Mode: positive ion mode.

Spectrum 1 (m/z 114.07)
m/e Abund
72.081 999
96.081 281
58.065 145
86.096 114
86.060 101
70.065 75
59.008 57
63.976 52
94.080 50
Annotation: Not annotated. It comes off at 45.6 min.

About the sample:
Source given for the study: environmental samples
Mass spectrometer: LTQ Orbitrap Velos Pro
Preparation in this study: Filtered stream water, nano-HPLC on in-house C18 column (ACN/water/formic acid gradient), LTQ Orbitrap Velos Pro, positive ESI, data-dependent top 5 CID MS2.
This injection: time: day 28; material: stream water; treatment: DBNPA biocide; microcosm type: biotic; setting: West Elk stream; health: hydraulic fracturing unimpacted
Dataset: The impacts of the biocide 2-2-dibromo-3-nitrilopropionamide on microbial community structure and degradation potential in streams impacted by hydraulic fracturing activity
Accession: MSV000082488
